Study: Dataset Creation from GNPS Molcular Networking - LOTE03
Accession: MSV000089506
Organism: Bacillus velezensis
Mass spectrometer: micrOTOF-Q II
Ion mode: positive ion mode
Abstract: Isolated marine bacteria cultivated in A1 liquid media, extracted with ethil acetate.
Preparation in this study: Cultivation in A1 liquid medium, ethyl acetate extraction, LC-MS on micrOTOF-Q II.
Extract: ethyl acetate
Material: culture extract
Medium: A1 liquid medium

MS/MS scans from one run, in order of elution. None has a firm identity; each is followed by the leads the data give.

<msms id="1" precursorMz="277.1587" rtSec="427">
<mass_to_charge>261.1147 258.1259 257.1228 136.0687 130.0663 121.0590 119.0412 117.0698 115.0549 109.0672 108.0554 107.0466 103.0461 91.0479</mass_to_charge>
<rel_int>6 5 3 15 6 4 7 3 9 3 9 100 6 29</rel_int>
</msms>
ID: Small ions: 115.0549 C9H7+. No confident formula. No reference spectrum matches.

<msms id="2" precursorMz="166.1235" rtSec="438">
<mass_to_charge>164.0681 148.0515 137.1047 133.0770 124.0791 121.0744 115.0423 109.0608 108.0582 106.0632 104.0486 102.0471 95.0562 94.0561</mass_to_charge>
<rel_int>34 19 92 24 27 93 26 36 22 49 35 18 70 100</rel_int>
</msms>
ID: Tentative composition C10H16NO+. Much of the strong signal is not assigned to this ion.

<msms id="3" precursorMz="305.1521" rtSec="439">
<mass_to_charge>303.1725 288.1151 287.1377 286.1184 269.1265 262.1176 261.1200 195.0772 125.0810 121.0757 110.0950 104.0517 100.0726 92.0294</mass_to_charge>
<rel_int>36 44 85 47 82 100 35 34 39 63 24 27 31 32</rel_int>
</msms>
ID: Small ions: 121.0757 C7H9N2+. No confident formula. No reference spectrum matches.

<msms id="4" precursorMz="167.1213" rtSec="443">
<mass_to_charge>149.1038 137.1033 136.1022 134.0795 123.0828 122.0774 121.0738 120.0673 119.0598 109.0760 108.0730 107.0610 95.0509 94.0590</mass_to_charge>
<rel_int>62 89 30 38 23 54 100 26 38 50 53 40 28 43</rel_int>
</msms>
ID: No confident formula. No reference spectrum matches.

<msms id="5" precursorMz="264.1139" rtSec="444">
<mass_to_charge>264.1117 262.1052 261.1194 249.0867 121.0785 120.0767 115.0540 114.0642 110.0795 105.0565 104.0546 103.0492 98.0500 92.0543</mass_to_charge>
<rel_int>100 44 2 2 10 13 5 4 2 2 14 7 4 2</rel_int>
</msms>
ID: Small ions: 115.0540 C9H7+. No confident formula. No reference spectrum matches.

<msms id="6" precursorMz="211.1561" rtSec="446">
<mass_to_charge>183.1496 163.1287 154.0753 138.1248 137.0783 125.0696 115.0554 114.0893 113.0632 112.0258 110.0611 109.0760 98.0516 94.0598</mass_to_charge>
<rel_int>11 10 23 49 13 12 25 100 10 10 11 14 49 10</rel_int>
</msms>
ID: Small ions: 110.0611 C6H8NO+, 109.0760 C6H9N2+. No confident formula. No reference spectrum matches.

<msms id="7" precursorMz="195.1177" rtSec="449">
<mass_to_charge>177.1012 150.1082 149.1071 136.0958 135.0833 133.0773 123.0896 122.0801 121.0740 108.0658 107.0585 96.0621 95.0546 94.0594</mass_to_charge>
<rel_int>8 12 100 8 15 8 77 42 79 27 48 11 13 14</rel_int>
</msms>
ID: No confident formula. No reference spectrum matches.

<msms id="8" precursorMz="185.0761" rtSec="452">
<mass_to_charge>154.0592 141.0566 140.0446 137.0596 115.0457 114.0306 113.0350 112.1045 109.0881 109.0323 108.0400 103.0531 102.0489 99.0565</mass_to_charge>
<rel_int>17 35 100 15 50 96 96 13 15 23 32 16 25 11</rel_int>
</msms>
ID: Small ions: 140.0446 C5H6N3O2+, 99.0565 C4H7N2O+. No confident formula. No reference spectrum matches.

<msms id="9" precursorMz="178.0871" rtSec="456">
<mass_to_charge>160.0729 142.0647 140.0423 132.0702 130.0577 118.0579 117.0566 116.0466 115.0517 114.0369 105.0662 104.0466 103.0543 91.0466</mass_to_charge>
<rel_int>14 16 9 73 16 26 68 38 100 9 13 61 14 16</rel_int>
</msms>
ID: Composition C10H12NO2+; not identified further. This scan alone may not settle the call. Much of the strong signal is not assigned to this ion.

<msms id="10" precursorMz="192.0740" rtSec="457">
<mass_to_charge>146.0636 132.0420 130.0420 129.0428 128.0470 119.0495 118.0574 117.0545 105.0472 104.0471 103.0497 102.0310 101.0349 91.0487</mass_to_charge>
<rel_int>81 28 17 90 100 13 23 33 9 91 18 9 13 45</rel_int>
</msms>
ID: Small ions: 117.0545 C5H9O3+, 103.0497 C3H7N2O2+. No confident formula. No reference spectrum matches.

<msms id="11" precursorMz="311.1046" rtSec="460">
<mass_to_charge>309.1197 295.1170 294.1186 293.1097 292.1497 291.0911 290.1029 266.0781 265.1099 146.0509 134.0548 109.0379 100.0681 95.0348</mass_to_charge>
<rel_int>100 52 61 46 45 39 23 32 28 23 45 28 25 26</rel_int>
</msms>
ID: No confident formula. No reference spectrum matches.

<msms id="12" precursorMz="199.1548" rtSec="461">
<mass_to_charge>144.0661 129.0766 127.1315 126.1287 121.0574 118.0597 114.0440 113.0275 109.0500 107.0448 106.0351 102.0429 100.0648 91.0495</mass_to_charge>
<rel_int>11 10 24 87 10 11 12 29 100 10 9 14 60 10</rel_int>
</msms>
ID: Small ions: 126.1287 C8H16N+. No confident formula. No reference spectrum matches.

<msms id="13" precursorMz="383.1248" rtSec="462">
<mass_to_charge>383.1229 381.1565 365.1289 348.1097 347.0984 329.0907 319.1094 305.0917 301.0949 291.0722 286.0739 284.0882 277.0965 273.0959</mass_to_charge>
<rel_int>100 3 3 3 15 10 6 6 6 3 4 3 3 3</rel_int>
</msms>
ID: Precursor loses 3 H2O to 329.0907, CH2O2 + H2O to 319.1094. No confident formula. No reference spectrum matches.

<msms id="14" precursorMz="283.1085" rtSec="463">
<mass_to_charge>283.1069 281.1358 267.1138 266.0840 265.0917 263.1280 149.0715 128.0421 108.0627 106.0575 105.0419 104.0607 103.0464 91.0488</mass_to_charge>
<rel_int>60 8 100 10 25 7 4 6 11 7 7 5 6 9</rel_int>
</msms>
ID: Likely formula C16H14N2O3 ([M+H]+, ion C16H15N2O3+).

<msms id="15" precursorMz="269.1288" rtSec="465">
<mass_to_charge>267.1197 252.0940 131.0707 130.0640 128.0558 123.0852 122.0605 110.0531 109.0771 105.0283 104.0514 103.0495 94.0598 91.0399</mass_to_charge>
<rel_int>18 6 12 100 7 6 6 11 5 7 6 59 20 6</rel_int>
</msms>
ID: Small ions: 109.0771 C6H9N2+, 103.0495 C3H7N2O2+. No confident formula. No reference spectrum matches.

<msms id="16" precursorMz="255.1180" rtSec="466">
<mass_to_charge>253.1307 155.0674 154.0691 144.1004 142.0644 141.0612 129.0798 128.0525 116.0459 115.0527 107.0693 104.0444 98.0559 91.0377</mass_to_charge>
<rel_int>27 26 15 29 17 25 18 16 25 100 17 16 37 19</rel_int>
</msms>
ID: Small ions: 107.0693 C4H11O3+. No confident formula. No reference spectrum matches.

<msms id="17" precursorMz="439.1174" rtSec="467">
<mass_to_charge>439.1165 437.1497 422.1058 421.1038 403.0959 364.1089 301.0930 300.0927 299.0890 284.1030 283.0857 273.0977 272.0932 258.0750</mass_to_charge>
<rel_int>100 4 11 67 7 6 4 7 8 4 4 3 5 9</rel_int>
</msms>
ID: Precursor loses H2O to 421.1038. Tentative formulas, best first: C19H23N2O8S+ (score 0.11, explains 86%). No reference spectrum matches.

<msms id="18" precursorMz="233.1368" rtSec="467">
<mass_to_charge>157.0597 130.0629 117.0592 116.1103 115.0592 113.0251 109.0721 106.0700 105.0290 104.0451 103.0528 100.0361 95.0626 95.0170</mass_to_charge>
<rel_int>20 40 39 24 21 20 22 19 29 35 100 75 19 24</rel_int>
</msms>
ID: No confident formula. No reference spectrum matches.

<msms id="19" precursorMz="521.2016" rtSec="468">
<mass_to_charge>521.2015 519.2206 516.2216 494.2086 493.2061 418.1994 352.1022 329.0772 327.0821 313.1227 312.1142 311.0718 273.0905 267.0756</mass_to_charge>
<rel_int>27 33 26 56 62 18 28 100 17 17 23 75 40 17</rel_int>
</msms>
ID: Precursor loses CO to 493.2061. No confident formula. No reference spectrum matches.

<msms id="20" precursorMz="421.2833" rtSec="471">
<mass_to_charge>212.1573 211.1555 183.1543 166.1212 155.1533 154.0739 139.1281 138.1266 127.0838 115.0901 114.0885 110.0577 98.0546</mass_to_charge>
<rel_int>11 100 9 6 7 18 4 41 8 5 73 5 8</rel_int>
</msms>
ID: Tentative composition C22H37N4O4+.

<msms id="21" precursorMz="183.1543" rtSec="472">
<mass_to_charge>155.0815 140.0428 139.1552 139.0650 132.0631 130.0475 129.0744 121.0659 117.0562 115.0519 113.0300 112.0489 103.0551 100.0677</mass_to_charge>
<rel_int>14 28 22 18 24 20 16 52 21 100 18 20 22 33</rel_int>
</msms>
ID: No confident formula. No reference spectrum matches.

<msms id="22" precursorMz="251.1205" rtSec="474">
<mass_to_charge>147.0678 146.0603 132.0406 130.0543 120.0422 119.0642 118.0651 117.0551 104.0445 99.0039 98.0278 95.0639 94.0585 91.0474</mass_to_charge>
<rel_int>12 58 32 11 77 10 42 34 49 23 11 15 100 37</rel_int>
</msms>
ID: Small ions: 118.0651 C8H8N+. No confident formula. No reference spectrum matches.

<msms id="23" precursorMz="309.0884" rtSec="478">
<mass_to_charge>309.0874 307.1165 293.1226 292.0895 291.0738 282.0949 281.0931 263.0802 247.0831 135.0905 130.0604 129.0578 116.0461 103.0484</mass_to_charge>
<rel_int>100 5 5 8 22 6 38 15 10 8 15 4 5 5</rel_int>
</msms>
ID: Likely formula C17H12N2O4 ([M+H]+, ion C17H13N2O4+).

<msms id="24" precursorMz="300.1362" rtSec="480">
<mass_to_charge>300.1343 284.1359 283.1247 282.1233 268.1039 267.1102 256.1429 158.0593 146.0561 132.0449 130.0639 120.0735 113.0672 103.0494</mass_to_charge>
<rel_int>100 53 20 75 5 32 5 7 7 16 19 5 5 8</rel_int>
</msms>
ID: Tentative composition C16H18N3O3+.

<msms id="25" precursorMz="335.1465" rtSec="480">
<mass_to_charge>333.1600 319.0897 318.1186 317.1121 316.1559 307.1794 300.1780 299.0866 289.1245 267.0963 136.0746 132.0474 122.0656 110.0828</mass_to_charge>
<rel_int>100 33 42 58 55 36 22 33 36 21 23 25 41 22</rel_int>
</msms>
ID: Precursor loses NH3 to 318.1186. No confident formula. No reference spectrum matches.

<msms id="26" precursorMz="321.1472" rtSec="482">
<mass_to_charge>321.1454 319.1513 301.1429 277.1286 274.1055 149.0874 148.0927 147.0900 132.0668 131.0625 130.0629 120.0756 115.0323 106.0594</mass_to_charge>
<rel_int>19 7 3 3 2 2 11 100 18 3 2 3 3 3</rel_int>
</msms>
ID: Tentative formulas, best first: C13H25N2O5S+ (score 0.11, explains 62%). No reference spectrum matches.

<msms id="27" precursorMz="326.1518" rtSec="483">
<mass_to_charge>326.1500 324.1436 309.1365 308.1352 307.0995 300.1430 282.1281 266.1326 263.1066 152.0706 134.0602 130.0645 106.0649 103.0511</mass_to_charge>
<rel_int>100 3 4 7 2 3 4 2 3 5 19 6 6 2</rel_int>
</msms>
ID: Likely formula C18H19N3O3 ([M+H]+, ion C18H20N3O3+). (p = 0.83).
Annotated peaks: 152.0706 C8H10NO2+; 134.0602 C8H8NO+; 130.0645 C9H8N+; 106.0649 C7H8N+; 103.0511 C3H7N2O2+

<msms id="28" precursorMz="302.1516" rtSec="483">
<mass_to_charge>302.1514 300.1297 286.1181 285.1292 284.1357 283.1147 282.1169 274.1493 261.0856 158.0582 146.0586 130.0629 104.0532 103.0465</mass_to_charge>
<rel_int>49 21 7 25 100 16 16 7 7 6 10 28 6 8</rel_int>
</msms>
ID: Likely formula C16H19N3O3 ([M+H]+, ion C16H20N3O3+). Much of the strong signal is not assigned to this ion.

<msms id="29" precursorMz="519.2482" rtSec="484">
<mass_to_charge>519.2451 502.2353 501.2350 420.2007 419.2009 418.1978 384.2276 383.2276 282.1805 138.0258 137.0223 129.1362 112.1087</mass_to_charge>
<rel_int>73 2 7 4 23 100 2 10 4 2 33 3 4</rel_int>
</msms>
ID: [M+H]+ of C25H34N4O8; a weak lead is CC(O)C(N)C(=O)N(CCCCNC(=O)c1cccc(O)c1O)CCCNC(=O)c1cccc(O)c1O or something close to it. (p = 0.51).
Ranked candidates for C25H34N4O8 [M+H]+: 36% CC(O)C(N)C(=O)N(CCCCNC(=O)c1cccc(O)c1O)CCCNC(=O)c1cccc(O)c1O; 64% none of these
Annotated peaks: 519.2451 C25H35N4O8+ precursor; 501.2350 C25H33N4O7+ (loss of H2O); 418.1978 C21H28N3O6+; 383.2276 C18H31N4O5+
